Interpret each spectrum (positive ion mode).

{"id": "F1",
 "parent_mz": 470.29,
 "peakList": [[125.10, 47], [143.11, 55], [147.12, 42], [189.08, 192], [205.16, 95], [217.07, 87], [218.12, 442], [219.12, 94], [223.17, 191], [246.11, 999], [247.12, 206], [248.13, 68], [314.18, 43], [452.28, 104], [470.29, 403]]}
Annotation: Best ion formula, uncertain: C28H40NO5+. (p = 0.70). tR 3.9 min.
Possible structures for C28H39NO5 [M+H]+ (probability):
- CCC(C)c1[nH]c2c(c1C)C(=O)C1=C(CC3C(C)(CCC4OC(C(C)(C)O)CCC43C)O1)C2=O (in silico) (17%)
- none of these (83%)

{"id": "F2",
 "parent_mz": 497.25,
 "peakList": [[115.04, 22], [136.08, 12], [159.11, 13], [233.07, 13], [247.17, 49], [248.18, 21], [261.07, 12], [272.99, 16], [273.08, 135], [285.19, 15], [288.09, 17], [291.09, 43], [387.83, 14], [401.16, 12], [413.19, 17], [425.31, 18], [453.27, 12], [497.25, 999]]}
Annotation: Best ion formula, uncertain: C27H38NaO7+. This ion alone may not settle the call. (p = 0.89). tR 3.9 min.

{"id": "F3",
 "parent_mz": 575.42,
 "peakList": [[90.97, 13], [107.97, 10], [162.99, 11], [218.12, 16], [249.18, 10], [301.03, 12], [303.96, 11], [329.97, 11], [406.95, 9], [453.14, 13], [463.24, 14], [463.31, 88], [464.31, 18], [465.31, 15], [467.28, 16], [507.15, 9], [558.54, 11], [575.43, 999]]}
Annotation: Best ion formula, uncertain: C33H60NaO6+. This scan alone may not settle the call. tR 6.3 min.

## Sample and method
MS platform: Maxis II HD Bruker q-TOF
Study design: A library of pure natural product standards isolated from various species was analyzed by untargeted LC-MS/MS in positive ion mode to build spectral libraries. of 96-well plates were pooled by column, and blank runs are included.
Preparation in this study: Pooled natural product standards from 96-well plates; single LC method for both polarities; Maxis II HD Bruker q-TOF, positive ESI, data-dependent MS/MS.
Sample metadata: run type: standard
Study: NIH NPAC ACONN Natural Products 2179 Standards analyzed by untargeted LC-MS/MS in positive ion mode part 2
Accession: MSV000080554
